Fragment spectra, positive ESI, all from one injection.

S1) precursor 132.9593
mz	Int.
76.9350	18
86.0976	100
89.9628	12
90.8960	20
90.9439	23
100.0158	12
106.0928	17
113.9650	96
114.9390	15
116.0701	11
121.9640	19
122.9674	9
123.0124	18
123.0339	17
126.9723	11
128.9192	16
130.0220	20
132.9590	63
Likely inorganic or metal-containing ion. This scan alone may not settle the call. Retention time: 13.7 min.

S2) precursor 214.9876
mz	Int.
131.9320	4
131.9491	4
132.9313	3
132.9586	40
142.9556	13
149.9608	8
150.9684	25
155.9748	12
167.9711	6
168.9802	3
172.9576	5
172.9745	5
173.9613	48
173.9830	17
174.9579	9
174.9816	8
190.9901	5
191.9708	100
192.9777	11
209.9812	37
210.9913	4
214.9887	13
Likely inorganic or metal-containing ion. Retention time: 13.7 min.

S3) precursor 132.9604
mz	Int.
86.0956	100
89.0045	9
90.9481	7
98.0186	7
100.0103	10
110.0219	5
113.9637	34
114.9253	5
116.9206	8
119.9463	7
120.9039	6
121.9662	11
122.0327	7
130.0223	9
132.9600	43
Likely inorganic or metal-containing ion. This scan alone may not settle the call. Retention time: 13.7 min.

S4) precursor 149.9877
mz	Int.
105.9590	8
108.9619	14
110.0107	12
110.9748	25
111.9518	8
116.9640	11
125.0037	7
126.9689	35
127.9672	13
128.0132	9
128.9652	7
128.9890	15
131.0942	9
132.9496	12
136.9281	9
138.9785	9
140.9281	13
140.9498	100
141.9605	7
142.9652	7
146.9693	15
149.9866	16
Likely inorganic or metal-containing ion. Retention time: 13.7 min.

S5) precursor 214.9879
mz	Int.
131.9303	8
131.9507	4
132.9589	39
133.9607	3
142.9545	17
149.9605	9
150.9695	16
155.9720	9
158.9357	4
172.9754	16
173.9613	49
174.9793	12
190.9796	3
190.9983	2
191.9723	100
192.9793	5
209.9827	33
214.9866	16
Likely inorganic or metal-containing ion. Retention time: 13.7 min.

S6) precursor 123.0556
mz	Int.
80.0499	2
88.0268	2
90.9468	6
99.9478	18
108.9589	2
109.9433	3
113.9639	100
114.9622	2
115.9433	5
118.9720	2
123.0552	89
Tentative composition C6H7N2O+. Much of the strong signal is not assigned to this ion. Retention time: 13.7 min.

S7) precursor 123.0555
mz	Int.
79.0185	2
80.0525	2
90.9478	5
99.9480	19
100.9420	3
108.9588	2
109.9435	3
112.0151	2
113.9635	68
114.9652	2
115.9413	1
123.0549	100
Tentative composition C6H7N2O+. Retention time: 13.7 min.

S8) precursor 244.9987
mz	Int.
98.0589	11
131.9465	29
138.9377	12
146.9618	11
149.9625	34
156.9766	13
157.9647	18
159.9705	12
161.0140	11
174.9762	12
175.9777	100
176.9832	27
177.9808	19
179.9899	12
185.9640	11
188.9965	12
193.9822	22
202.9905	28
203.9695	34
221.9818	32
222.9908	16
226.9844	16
Tentative composition C8H7Cl2N4O+. Retention time: 13.8 min.

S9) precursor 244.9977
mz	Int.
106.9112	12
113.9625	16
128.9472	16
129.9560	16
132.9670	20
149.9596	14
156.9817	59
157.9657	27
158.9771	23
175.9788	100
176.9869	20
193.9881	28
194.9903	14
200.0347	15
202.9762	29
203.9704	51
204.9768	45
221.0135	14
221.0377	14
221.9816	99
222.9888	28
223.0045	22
Likely inorganic or metal-containing ion. Retention time: 13.8 min.

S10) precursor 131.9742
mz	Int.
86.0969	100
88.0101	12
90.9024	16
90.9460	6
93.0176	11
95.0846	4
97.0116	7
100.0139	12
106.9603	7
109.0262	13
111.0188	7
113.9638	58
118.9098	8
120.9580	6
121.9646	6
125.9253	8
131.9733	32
Probably not a sample metabolite as such: iron adduct ion, FeC2H6NO2+. This scan alone may not settle the call. Retention time: 13.8 min.

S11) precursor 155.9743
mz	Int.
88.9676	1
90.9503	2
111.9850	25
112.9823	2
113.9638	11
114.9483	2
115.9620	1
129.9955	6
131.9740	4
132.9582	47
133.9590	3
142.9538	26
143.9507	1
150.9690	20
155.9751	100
Likely inorganic or metal-containing ion. Retention time: 13.9 min.

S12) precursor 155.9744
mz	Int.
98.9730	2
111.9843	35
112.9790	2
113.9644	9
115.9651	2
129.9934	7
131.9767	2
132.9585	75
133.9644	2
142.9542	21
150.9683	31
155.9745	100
Likely inorganic or metal-containing ion. Retention time: 13.9 min.

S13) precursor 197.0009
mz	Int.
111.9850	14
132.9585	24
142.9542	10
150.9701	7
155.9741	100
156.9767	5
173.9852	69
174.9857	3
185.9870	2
Likely inorganic or metal-containing ion. Retention time: 13.9 min.

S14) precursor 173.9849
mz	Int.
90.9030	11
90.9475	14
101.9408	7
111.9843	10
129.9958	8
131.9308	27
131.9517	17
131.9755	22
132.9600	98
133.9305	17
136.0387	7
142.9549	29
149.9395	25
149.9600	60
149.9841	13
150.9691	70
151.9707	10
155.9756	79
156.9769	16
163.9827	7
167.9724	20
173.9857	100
Likely inorganic or metal-containing ion. Retention time: 13.9 min.

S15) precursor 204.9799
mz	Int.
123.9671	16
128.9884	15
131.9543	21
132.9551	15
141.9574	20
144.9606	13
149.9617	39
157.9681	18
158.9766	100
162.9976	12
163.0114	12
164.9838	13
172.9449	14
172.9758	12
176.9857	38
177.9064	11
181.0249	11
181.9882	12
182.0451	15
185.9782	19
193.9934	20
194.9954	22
Likely inorganic or metal-containing ion. Retention time: 13.9 min.

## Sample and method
MS platform: maXis
Sample: run type: pooled QC
Dataset: CalTech murine model autism study
Accession: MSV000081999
